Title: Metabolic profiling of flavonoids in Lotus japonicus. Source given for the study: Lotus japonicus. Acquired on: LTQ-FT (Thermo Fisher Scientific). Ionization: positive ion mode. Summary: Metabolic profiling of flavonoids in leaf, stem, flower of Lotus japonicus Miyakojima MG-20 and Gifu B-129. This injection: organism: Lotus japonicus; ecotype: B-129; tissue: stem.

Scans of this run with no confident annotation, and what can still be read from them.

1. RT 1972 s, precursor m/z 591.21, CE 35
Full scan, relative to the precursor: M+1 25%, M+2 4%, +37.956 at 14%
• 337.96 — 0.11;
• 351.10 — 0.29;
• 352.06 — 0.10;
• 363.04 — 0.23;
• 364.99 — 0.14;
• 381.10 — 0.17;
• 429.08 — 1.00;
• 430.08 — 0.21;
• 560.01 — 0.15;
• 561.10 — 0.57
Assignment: Best ion formula, uncertain: C27H36NaO13+. The call may need more than this one scan.

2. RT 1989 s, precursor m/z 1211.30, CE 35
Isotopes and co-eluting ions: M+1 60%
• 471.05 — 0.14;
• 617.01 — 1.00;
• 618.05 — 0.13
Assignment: Best ion formula, uncertain: C54H60NaO30+. The call may need more than this one scan.

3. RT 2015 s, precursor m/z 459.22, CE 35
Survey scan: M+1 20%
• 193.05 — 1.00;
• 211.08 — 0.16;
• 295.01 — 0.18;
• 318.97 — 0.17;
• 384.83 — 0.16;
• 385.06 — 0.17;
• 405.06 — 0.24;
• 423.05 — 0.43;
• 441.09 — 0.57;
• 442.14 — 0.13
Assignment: Best ion formula, uncertain: C22H35O10+. The call may need more than this one scan.

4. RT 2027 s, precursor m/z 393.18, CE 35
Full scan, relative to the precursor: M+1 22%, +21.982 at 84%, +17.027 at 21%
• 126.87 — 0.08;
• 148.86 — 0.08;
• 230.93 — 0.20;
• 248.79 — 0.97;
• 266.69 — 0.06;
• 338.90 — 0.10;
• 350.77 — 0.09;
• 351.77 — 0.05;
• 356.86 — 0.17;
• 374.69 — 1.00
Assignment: Best ion formula, uncertain: C16H26N4NaO6+. The call may need more than this one scan.

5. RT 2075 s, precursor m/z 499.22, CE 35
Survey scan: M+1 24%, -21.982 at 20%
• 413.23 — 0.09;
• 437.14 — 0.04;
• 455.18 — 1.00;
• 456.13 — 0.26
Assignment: Best ion formula, uncertain: C22H36NaO11+. The call may need more than this one scan.

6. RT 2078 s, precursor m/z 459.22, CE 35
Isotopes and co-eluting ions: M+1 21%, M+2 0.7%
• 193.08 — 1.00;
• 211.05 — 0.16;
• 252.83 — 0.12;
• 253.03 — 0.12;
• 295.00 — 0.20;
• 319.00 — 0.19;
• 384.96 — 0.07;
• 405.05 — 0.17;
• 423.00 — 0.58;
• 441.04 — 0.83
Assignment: Best ion formula, uncertain: C22H35O10+. The call may need more than this one scan.

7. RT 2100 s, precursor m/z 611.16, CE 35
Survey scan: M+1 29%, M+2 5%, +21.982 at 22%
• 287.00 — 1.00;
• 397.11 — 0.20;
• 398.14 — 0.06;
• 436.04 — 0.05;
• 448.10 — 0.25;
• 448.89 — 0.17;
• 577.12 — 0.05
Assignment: Best ion formula, uncertain: C27H31O16+. The call may need more than this one scan.

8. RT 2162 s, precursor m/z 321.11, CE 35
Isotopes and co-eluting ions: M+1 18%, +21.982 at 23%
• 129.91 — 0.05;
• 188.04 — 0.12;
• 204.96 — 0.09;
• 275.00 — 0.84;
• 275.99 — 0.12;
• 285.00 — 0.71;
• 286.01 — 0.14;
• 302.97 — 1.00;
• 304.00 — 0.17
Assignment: Best ion formula, uncertain: C15H17N2O6+. The call may need more than this one scan.

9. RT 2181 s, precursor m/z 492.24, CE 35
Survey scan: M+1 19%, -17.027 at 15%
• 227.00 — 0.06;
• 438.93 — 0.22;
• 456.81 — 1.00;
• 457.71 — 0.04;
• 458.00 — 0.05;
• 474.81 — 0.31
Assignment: Best ion formula, uncertain: C22H38NO11+. The call may need more than this one scan.

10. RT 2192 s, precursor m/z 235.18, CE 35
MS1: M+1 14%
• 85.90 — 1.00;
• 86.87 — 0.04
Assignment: Best ion formula, uncertain: C14H23N2O+. The call may need more than this one scan.

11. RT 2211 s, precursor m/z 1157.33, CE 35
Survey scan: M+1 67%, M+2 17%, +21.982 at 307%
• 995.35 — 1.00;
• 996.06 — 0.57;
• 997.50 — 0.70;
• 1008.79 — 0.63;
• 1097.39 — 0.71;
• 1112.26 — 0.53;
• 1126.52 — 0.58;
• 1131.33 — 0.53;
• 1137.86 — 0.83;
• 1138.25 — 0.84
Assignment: Ion formula C54H61O28+; adduct and structure open. This ion alone may not settle the call.

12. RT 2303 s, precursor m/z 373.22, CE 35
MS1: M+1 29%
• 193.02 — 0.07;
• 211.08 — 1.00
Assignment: Best ion formula, uncertain: C19H33O7+. The call may need more than this one scan.

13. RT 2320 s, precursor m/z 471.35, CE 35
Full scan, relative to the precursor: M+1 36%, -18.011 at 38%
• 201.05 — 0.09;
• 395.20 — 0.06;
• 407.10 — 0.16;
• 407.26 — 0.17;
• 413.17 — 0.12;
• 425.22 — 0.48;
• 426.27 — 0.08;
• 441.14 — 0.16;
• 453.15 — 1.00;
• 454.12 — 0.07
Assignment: Best ion formula, uncertain: C30H47O4+. The call may need more than this one scan.

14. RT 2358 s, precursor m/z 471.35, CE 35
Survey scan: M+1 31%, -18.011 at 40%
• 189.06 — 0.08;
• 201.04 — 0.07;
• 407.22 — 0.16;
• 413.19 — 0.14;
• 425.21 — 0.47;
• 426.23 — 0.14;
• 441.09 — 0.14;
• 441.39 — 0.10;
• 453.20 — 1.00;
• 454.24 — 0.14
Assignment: Best ion formula, uncertain: C30H47O4+. The call may need more than this one scan.

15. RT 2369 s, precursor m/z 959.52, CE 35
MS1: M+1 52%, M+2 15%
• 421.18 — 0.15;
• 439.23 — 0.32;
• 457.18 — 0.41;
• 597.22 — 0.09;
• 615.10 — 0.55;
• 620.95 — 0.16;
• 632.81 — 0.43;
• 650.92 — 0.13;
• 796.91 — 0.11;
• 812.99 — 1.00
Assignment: Best ion formula, uncertain: C48H79O19+. The call may need more than this one scan.

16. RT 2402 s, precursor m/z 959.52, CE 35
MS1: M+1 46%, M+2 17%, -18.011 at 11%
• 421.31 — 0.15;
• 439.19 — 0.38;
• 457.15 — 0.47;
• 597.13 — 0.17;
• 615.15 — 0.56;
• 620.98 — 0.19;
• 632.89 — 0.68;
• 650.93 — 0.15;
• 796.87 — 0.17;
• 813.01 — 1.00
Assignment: Best ion formula, uncertain: C48H79O19+. The call may need more than this one scan.

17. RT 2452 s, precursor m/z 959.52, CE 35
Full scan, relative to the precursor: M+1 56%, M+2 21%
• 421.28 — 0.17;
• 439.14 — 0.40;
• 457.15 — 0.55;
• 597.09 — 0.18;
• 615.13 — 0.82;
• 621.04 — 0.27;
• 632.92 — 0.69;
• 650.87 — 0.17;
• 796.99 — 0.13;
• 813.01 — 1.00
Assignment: Best ion formula, uncertain: C48H79O19+. The call may need more than this one scan.

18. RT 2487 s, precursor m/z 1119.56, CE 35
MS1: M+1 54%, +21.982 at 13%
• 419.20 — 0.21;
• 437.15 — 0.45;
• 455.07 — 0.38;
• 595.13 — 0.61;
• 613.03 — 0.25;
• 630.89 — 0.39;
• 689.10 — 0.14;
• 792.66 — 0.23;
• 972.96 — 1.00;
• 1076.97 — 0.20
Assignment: Best ion formula, uncertain: C54H87O24+. The call may need more than this one scan.

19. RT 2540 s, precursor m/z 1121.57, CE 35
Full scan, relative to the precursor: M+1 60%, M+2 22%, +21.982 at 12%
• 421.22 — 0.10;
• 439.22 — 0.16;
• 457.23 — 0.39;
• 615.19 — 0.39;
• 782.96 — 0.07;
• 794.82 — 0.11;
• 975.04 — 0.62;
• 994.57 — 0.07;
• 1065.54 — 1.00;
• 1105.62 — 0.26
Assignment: Best ion formula, uncertain: C54H89O24+. The call may need more than this one scan.

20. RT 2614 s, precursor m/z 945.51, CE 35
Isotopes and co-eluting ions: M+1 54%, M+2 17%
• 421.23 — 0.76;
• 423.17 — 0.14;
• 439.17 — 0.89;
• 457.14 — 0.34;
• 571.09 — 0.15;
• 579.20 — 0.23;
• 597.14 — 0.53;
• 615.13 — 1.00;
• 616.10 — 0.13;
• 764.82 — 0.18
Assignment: Best ion formula, uncertain: C48H81O14S2+. The call may need more than this one scan.

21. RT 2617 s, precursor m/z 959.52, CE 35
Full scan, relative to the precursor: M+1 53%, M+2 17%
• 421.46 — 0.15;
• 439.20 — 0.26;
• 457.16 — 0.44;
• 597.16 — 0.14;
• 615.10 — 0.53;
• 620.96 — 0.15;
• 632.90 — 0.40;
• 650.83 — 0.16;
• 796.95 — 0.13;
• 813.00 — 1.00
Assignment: Best ion formula, uncertain: C48H79O19+. The call may need more than this one scan.

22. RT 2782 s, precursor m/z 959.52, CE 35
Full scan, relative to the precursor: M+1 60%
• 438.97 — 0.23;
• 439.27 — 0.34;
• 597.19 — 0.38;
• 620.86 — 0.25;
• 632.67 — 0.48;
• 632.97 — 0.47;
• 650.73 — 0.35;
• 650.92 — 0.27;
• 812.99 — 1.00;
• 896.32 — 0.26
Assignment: Best ion formula, uncertain: C48H79O19+. The call may need more than this one scan.

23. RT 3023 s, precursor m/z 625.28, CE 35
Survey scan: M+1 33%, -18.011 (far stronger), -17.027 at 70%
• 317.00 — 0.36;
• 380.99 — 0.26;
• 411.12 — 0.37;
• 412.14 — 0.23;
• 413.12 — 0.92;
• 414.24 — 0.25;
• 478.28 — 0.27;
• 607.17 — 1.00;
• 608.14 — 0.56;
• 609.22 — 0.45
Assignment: Best ion formula, uncertain: C33H41N2O10+. This ion alone may not settle the call.
